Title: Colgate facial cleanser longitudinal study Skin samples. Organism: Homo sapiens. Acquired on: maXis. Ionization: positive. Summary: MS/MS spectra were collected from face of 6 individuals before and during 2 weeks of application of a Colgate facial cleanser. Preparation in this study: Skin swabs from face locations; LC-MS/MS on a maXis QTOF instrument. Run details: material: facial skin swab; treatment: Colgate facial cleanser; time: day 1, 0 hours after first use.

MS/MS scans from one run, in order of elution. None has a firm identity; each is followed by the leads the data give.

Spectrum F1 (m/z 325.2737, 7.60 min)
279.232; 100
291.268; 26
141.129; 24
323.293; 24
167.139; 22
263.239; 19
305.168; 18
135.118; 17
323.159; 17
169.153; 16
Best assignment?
Tentative composition C20H37O3+.

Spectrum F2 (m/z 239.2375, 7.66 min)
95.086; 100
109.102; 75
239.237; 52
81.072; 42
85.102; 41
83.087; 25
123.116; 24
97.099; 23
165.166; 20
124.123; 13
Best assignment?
Ion C16H31O+, likely [M+H-H2O]+ of C16H32O2; structure open. Likely class: Fatty Acyls. A better scan would help confirm this.
Peaks: 239.237 precursor | 123.116 C9H15+ | 109.102 C8H13+ | 95.086 C7H11+ | 85.102 C6H13+
Chance of each structure for C16H32O2 [M+H-H2O]+: Palmitic acid, CCCCCCCCCCCCCCCC(=O)O, p=42% | 2,3-dimethyltetradecanoic acid, CCCCCCCCCCCC(C)C(C)C(=O)O, p=3% | other, p=55%

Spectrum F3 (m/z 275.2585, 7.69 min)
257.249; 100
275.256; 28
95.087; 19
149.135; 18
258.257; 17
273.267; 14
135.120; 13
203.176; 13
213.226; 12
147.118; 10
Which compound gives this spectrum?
Tentative composition C16H35O3+. A better scan would help confirm this.
Peaks: 275.256 precursor | 257.249 C16H33O2+ | 95.087 C7H11+

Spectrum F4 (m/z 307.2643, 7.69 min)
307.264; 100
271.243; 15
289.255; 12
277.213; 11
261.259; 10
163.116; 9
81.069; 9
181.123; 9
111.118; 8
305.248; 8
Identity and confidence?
Tentative composition C20H35O2+.

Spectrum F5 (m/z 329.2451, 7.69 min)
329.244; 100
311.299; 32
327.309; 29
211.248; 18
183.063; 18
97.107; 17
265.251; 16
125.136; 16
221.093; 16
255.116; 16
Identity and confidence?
The ion is C20H34NaO2+. Another ion of the same compound would help confirm this. Much of the strong signal is not assigned to this ion.

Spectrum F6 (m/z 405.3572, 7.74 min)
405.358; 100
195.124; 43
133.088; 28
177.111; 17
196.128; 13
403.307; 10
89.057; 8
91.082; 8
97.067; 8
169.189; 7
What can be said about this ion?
Ion C23H49O5+, likely [M+H]+ of C23H48O5; structure open.

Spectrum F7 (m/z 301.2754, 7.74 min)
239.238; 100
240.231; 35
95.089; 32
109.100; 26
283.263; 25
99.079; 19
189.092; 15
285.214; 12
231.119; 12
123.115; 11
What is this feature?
Tentative composition C18H37O3+. A better scan would help confirm this.
Peaks: 283.263 C18H35O2+ | 239.238 C16H31O+ | 99.079 C6H11O+
Chance of each structure for C18H36O3 [M+H]+: 2-hydroxyoctadecanoate, CCCCCCCCCCCCCCCCC(O)C(=O)O, p=7% | 4-[2-(2-hydroxyethoxy)ethyl]-2,2-dimethyldodecan-3-one, CCCCCCCCC(CCOCCO)C(=O)C(C)(C)C, p=3% | other, p=90%

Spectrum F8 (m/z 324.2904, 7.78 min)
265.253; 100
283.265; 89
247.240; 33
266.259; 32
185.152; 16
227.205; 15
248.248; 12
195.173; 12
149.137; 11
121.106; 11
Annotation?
Tentative composition C20H38NO2+.
Peaks: 283.265 C18H35O2+ | 265.253 C18H33O+ | 247.240 C18H31+ | 195.173 C13H23O+ | 185.152 C11H21O2+

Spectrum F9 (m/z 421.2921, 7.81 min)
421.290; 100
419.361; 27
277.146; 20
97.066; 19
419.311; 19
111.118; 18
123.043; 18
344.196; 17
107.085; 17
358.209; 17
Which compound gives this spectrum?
Tentative composition C23H42NaO5+. Another ion of the same compound would help confirm this.

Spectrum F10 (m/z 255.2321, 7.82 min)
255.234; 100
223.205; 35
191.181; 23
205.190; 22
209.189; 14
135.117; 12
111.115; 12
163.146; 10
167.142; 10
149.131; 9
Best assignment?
Losses from the precursor: CH4O to 223.205, C2H6O to 209.189.

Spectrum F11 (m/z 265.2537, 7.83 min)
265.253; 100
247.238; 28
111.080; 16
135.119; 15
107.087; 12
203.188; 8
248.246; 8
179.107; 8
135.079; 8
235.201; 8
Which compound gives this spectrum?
The ion is C18H33O+. A better scan would help confirm this.

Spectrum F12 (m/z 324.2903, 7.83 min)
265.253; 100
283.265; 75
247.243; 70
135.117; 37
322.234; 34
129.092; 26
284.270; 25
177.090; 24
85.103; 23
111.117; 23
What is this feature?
Tentative composition C20H38NO2+.

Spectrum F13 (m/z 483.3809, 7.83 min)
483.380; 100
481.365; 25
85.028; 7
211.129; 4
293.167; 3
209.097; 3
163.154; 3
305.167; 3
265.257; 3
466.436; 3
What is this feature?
Tentative composition C30H52NaO3+. A better scan would help confirm this.

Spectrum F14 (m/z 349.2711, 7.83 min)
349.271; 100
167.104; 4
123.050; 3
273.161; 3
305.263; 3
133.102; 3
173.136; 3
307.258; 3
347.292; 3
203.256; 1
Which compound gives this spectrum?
Tentative composition C22H37O3+. A better scan would help confirm this.

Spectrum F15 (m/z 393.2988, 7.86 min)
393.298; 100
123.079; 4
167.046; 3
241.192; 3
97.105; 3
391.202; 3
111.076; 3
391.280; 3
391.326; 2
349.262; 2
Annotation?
Tentative composition C24H41O4+.

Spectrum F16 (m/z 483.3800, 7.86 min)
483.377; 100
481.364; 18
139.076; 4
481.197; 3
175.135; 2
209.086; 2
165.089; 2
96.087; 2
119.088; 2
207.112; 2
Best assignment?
Tentative composition C30H52NaO3+.

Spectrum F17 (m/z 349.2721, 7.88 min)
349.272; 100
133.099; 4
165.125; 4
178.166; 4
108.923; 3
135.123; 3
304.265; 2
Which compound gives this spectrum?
The ion is C20H38NaO3+. Another ion of the same compound would help confirm this.

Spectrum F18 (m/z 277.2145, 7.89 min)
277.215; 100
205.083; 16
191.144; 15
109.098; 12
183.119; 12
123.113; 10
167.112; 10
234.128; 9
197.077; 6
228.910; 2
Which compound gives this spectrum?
Tentative composition C16H30NaO2+. Another ion of the same compound would help confirm this.

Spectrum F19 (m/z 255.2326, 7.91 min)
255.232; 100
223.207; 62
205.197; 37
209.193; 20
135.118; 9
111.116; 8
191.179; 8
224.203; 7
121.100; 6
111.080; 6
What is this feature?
The ion is C16H31O2+. A better scan would help confirm this.
Peaks: 255.232 precursor | 223.207 C15H27O+ | 191.179 C14H23+ | 135.118 C10H15+ | 121.100 C9H13+ | 111.116 C8H15+ | 111.080 C7H11O+

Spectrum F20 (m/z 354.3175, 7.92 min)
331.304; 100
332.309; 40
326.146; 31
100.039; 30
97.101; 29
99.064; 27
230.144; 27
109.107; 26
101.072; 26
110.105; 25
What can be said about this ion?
Small ions: 101.072 C4H9N2O+, 97.101 C7H13+.

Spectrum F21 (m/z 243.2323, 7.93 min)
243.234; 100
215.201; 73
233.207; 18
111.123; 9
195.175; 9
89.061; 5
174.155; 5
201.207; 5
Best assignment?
Ranked ion formulas (unconfirmed): C15H31O2+ (45% of fragment height). If right, neutral C15H30O2, [M+H]+. If C15H31O2+: assigned ions: 215.201 C13H27O2+, 195.175 C13H23O+. Losses from the precursor: C2H4 to 215.201.

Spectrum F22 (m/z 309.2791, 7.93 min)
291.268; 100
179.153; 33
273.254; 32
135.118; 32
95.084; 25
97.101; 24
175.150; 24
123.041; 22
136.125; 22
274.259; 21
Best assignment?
The ion is C20H37O2+. Much of the strong signal is not assigned to this ion.

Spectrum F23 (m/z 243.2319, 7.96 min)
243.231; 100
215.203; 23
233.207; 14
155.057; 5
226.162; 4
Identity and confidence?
Ion C15H31O2+, likely [M+H]+ of C15H30O2; structure open.

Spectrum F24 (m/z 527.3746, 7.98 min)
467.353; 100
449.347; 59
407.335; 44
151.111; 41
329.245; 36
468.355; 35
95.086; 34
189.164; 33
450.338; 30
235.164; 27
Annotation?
The ion is C33H51O5+. A better scan would help confirm this.

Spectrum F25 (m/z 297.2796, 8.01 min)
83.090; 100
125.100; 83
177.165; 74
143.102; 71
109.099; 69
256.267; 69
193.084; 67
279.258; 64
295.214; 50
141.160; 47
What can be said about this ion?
The ion is C19H37O2+. A better scan would help confirm this. Much of the strong signal is not assigned to this ion.

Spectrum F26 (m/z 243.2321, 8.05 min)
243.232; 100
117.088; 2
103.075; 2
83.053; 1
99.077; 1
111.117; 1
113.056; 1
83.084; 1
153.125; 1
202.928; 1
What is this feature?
Ion C15H31O2+, likely [M+H]+ of C15H30O2; structure open.

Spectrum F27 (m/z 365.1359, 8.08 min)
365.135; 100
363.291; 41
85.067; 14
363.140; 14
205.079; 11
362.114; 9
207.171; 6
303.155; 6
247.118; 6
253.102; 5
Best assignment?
Tentative composition C20H22NaO5+. A better scan would help confirm this.

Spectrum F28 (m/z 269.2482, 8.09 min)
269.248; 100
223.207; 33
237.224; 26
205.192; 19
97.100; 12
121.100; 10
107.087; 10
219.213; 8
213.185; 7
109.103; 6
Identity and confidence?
Tentative composition C17H33O2+. A better scan would help confirm this.

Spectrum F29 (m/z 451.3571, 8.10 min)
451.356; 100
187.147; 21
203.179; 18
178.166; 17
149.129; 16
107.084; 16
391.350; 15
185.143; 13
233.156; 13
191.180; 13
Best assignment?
Tentative composition C31H47O2+.

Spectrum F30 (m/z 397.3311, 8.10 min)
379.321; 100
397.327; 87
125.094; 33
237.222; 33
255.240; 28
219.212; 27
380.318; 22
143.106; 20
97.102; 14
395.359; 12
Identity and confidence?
Losses from the precursor: H2O to 379.321. Small ions: 97.102 C7H13+.
